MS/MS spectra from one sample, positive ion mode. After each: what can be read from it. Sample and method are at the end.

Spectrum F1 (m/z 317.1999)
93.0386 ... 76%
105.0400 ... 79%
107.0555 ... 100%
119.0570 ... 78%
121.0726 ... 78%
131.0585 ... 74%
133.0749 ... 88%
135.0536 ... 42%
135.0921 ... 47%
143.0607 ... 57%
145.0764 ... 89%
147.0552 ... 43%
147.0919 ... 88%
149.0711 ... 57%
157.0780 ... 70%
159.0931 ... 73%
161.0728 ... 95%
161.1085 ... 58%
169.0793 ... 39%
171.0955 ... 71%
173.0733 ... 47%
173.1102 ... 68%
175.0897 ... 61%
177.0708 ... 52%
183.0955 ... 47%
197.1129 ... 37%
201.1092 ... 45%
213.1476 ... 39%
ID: Fragments with one fitting formula: 147.0919 C9H11N2+, 145.0764 C9H9N2+, 143.0607 C9H7N2+, 135.0921 C8H11N2+. RT 1.2 min.

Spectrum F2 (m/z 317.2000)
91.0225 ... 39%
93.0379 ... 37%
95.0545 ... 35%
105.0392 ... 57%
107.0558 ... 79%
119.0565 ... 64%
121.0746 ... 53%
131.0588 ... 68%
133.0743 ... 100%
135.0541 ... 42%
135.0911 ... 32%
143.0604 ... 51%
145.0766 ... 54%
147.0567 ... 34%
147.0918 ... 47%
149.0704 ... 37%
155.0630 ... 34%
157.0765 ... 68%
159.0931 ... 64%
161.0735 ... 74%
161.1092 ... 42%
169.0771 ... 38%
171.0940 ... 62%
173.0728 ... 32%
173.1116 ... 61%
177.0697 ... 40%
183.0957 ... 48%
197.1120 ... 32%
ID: Fragments with one fitting formula: 157.0765 C10H9N2+, 147.0918 C9H11N2+, 145.0766 C9H9N2+, 143.0604 C9H7N2+. RT 0.7 min.

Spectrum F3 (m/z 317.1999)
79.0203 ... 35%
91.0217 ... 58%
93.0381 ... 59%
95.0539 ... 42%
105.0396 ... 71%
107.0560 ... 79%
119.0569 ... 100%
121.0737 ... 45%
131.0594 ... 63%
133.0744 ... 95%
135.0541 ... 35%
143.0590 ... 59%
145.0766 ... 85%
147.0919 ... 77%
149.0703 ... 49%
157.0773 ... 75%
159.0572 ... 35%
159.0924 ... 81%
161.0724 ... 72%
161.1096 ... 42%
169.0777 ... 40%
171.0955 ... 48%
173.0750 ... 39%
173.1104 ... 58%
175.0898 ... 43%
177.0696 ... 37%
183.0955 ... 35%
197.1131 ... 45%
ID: Fragments with one fitting formula: 147.0919 C9H11N2+, 145.0766 C9H9N2+. RT 0.7 min.

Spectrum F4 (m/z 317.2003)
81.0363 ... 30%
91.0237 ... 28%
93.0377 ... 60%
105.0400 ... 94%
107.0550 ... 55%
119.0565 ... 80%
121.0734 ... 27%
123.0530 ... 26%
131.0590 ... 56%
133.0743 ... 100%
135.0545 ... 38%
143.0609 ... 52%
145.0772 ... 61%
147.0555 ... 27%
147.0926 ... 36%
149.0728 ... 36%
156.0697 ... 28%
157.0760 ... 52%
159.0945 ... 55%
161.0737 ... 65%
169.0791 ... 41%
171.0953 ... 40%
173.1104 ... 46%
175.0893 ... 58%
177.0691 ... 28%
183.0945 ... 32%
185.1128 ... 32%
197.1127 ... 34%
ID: Fragments with one fitting formula: 157.0760 C10H9N2+, 143.0609 C9H7N2+. RT 1.9 min.

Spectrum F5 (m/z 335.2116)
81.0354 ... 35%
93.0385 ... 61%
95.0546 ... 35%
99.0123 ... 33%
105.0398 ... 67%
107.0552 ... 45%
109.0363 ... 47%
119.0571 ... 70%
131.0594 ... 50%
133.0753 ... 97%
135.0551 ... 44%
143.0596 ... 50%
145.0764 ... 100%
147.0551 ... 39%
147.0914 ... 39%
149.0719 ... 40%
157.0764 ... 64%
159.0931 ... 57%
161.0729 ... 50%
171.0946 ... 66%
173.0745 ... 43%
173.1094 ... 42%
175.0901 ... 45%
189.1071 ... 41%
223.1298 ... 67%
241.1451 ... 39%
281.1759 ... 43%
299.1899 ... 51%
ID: Precursor loses 2 H2O to 299.1899. Fragments with one fitting formula: 157.0764 C10H9N2+, 147.0914 C9H11N2+, 145.0764 C9H9N2+. RT 2.1 min.

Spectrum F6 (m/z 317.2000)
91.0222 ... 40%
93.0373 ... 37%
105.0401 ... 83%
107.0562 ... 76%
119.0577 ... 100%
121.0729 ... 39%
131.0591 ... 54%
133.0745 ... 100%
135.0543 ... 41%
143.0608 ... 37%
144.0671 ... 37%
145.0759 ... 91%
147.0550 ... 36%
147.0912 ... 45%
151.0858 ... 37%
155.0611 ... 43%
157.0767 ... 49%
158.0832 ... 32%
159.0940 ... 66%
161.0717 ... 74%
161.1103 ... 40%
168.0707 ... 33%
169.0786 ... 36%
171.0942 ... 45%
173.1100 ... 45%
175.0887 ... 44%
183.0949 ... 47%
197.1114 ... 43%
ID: Fragments with one fitting formula: 147.0912 C9H11N2+, 145.0759 C9H9N2+, 143.0608 C9H7N2+. RT 0.1 min.

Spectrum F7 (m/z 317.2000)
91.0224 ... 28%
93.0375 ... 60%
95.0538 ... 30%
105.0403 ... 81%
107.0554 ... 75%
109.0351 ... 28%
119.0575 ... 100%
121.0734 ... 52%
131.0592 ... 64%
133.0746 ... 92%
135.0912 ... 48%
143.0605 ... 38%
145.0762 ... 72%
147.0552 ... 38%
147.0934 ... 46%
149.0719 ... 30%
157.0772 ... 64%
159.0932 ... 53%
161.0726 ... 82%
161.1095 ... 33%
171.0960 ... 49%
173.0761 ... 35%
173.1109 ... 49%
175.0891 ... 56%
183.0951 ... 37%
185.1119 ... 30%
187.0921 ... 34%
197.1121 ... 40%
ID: Fragments with one fitting formula: 145.0762 C9H9N2+, 143.0605 C9H7N2+, 135.0912 C8H11N2+. RT 1.8 min.

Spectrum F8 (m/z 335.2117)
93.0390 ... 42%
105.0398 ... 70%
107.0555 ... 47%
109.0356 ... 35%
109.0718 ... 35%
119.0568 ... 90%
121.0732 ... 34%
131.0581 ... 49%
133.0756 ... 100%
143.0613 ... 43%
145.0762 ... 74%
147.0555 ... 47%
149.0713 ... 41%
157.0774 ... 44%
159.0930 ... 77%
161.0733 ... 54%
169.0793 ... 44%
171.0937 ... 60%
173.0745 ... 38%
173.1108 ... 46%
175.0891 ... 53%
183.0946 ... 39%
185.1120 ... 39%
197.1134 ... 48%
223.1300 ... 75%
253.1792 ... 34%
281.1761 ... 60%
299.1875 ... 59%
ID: Fragments with one fitting formula: 145.0762 C9H9N2+, 133.0756 C8H9N2+. RT 2.3 min.

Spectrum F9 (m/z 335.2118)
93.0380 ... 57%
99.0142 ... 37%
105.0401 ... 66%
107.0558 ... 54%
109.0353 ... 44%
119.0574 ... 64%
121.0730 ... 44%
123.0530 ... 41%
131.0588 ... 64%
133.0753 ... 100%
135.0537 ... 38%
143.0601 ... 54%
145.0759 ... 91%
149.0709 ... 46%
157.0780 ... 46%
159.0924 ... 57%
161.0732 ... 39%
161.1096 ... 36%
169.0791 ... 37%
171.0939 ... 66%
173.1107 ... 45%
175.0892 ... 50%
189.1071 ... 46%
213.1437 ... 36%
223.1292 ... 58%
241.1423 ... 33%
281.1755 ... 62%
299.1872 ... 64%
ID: Fragments with one fitting formula: 145.0759 C9H9N2+, 143.0601 C9H7N2+. RT 2.1 min.

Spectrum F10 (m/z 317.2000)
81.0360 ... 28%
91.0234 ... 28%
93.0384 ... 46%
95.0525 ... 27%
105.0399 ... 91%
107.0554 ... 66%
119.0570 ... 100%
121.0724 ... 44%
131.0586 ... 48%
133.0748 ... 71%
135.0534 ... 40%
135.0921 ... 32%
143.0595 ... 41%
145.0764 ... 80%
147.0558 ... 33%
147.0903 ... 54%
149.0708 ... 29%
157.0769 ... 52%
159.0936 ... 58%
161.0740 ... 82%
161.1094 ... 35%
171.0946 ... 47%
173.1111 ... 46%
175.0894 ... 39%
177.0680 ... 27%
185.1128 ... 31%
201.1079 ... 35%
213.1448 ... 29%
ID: Fragments with one fitting formula: 145.0764 C9H9N2+, 135.0921 C8H11N2+. RT 0.1 min.

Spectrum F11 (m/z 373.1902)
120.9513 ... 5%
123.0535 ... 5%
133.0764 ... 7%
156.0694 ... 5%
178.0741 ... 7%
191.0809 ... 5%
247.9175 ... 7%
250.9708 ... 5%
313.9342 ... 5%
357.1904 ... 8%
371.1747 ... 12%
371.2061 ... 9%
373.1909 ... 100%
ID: Tentative composition C24H25N2O2+. A better scan would help confirm this. RT 2.0 min.

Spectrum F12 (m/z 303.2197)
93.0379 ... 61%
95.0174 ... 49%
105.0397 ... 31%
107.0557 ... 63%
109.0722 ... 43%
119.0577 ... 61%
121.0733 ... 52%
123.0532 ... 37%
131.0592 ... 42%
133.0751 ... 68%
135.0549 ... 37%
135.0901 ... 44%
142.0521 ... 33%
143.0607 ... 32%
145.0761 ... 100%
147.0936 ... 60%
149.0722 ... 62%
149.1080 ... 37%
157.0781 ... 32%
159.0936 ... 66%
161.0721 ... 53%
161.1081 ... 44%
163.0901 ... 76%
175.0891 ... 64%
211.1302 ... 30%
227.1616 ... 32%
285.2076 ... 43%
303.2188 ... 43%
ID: Precursor loses H2O to 285.2076. Fragments with one fitting formula: 145.0761 C9H9N2+, 143.0607 C9H7N2+. RT 0.6 min.

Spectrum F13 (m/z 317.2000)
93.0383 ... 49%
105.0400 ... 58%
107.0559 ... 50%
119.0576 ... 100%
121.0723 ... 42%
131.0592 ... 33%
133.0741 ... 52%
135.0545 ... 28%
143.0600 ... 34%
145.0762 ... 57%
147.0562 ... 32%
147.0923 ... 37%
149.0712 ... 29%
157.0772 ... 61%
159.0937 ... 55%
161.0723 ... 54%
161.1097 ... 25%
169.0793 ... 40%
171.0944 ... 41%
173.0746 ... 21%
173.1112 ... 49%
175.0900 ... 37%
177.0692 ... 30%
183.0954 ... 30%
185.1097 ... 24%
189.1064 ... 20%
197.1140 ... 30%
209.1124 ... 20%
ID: Fragments with one fitting formula: 145.0762 C9H9N2+, 143.0600 C9H7N2+. RT 1.9 min.

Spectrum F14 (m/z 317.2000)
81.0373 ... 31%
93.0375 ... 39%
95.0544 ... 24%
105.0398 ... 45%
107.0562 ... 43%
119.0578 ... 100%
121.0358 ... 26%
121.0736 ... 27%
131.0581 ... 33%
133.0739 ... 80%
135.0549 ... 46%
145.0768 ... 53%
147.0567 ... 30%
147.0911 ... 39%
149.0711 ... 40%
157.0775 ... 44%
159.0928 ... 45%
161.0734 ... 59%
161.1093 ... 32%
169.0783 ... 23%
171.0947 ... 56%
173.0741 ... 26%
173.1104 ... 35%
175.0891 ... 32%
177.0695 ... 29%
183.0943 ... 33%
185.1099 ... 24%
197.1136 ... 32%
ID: Fragments with one fitting formula: 147.0911 C9H11N2+. RT 1.3 min.

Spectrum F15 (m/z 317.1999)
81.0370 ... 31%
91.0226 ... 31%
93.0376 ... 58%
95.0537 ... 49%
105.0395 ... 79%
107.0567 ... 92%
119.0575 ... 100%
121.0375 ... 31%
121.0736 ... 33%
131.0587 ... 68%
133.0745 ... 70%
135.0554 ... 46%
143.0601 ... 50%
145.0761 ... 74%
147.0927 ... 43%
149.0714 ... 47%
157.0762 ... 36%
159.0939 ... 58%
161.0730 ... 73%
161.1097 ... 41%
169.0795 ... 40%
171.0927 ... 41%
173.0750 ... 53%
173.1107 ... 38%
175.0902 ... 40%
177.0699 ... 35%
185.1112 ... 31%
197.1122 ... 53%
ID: Fragments with one fitting formula: 157.0762 C10H9N2+, 145.0761 C9H9N2+, 143.0601 C9H7N2+. RT 0.0 min.

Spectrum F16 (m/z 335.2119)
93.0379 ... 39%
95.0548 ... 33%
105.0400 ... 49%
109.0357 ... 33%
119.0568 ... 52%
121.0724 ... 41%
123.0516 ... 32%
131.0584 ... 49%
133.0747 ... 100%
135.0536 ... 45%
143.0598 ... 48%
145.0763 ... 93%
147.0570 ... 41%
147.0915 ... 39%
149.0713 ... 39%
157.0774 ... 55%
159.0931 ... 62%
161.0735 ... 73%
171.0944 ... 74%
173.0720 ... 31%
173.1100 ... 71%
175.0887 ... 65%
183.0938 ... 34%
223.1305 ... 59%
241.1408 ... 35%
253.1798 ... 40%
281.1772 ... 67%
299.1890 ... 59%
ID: Precursor loses 2 H2O to 299.1890. Fragments with one fitting formula: 147.0915 C9H11N2+, 145.0763 C9H9N2+, 143.0598 C9H7N2+. RT 2.3 min.

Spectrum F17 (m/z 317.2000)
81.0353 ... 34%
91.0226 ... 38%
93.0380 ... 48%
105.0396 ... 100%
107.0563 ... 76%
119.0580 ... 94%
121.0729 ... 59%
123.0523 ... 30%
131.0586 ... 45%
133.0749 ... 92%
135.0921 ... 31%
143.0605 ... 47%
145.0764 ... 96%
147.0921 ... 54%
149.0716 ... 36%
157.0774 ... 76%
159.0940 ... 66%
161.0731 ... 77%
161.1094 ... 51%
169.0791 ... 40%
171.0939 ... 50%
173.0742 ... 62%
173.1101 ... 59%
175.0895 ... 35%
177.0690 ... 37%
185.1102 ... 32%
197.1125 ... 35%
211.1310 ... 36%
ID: Fragments with one fitting formula: 147.0921 C9H11N2+, 145.0764 C9H9N2+, 143.0605 C9H7N2+, 135.0921 C8H11N2+. RT 0.6 min.

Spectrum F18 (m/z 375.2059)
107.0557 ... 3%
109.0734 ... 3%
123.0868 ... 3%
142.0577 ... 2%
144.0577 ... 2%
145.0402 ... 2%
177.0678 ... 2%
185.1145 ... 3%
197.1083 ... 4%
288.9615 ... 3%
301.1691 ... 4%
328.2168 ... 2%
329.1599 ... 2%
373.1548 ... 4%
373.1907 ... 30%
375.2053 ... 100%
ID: Tentative composition C24H27N2O2+. A better scan would help confirm this. RT 1.2 min.

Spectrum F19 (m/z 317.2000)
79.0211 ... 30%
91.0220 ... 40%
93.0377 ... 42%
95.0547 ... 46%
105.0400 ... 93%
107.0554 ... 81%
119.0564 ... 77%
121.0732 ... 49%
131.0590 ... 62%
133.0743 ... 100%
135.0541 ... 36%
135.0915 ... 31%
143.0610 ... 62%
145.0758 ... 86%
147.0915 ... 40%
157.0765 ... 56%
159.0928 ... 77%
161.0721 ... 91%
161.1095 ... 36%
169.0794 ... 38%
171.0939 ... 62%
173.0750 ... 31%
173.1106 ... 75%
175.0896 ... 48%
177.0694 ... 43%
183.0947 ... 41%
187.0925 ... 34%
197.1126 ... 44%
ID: Fragments with one fitting formula: 157.0765 C10H9N2+, 147.0915 C9H11N2+, 145.0758 C9H9N2+, 135.0915 C8H11N2+. RT 1.9 min.

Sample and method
Sample origin: Sarcophyton trocheliophorum
Instrument: maXis
Method: C18 reverse phase, ESI positive, maXis
Setting: Short Drop-Off, outer slope
Extract: dichloromethane-methanol (1:1)
Latitude and longitude as deposited: 7.26 N, 134.52 E
Material: soft coral crude extract
Study: Sarcophyton coral samples from Palau
